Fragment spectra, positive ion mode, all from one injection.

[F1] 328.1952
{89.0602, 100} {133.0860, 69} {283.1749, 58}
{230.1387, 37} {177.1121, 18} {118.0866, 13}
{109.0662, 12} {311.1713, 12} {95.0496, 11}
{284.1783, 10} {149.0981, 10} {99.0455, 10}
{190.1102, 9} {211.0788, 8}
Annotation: Precursor loses CH3NO to 283.1749. Low-mass fragments fit 133.0860 C6H13O3+, 118.0866 C5H12NO2+, 95.0496 C6H7O+, 89.0602 C4H9O2+. Often a marker: 133.0860 (polyethylene glycol unit), 89.0602 (polyethylene glycol unit); isomers are possible. Candidate ion formulas, none certain: C13H30NO8+ (64% of fragment height). Retention time: 2.0 min.

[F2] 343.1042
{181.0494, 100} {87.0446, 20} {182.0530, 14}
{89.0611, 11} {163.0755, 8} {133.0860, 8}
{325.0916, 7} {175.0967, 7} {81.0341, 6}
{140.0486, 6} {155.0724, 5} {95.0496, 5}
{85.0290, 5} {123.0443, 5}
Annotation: [M+H-H2O]+ of C15H20O10; a weak lead is COc1cc(C(=O)OCC2OC(O)C(O)C(O)C2O)cc(OC)c1O or something close to it. Retention time: 2.1 min.
Annotated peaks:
- 81.0341 C5H5O+
- 85.0290 C4H5O2+
- 87.0446 C4H7O2+
- 95.0496 C6H7O+
- 123.0443 C7H7O2+
- 133.0860 C6H13O3+
- 163.0755 C10H11O2+
- 175.0967 C8H15O4+
- 181.0494 C9H9O4+
- 325.0916 C15H17O8+
Chance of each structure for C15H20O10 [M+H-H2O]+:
- 38% COc1cc(C(=O)OCC2OC(O)C(O)C(O)C2O)cc(OC)c1O
- 9% Benzoic acid + 1O, 2MeO, O-Hex, COc1cc(C(=O)OC2OC(CO)C(O)C(O)C2O)cc(OC)c1O
- 53% something else

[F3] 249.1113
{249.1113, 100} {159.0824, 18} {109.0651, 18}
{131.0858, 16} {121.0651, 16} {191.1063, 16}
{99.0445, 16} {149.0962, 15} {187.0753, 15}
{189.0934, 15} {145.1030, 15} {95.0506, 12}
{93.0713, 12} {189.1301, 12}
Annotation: The ion is C14H17O4+. Retention time: 2.1 min.

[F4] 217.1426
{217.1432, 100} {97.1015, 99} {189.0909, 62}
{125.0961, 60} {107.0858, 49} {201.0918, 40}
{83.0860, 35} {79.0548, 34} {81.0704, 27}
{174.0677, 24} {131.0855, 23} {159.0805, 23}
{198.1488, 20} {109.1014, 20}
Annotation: Ion C11H21O4+, likely [M+H]+ of C11H20O4; structure open. Retention time: 2.2 min.
Annotated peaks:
- 79.0548 C6H7+
- 81.0704 C6H9+
- 83.0860 C6H11+
- 97.1015 C7H13+
- 107.0858 C8H11+
- 109.1014 C8H13+
- 125.0961 C8H13O+
- 131.0855 C10H11+
- 217.1432 C11H21O4+ precursor

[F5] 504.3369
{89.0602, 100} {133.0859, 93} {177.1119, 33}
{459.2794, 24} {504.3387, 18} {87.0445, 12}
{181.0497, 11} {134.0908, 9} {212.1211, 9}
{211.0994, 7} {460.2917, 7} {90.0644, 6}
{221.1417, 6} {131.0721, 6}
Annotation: [M+NH4]+ of C22H46O11; best candidate, uncertain: CCOCCOCCOCCOCCOCCOCCOCCOCCOCCOCCO. Likely class: Organooxygen compounds. Retention time: 2.2 min.
Annotated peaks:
- 87.0445 C4H7O2+
- 89.0602 C4H9O2+
- 133.0859 C6H13O3+
- 177.1119 C8H17O4+
- 181.0497 C9H9O4+
- 459.2794 C20H43O11+
- 504.3387 C22H50NO11+ precursor
Chance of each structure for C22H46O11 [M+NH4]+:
- 62% CCOCCOCCOCCOCCOCCOCCOCCOCCOCCOCCO
- 3% OCCOCCOCCOCCOCCCCOCCOCCOCCOCCOCCO
- 35% something else

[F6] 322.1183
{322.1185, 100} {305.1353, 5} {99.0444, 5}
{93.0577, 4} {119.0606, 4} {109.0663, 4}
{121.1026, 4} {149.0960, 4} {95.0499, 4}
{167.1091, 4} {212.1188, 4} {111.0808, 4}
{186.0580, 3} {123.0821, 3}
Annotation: Low-mass fragments fit 149.0960 C10H13O+, 119.0606 C7H7N2+, 111.0808 C7H11O+, 99.0444 C5H7O2+, 95.0499 C6H7O+. Retention time: 2.2 min.

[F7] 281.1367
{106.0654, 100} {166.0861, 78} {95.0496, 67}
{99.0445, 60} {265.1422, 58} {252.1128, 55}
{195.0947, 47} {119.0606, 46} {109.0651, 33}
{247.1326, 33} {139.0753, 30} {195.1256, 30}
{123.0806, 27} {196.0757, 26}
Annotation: Low-mass fragments fit 123.0806 C8H11O+, 119.0606 C7H7N2+, 109.0651 C7H9O+, 106.0654 C7H8N+, 99.0445 C5H7O2+, 95.0496 C6H7O+. Retention time: 2.3 min.

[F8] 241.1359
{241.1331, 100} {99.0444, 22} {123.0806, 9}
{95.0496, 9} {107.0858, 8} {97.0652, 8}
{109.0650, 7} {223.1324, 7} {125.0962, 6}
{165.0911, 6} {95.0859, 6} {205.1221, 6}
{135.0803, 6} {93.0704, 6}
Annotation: Low-mass fragments fit 135.0803 C9H11O+, 125.0962 C8H13O+, 123.0806 C8H11O+, 109.0650 C7H9O+, 107.0858 C8H11+, 97.0652 C6H9O+, 95.0859 C7H11+, 95.0496 C6H7O+, 93.0704 C7H9+. Retention time: 2.3 min.

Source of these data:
Study organism: Bike
MS platform: Q Exactive
Study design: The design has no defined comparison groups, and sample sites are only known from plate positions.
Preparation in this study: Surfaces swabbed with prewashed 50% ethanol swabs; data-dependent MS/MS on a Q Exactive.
Material: swab of bike, helmet or lock surface
Extract: 50% ethanol swab
Setting: bike and helmet surfaces
Title: Wide MS Course Human Habitat Group 1
MassIVE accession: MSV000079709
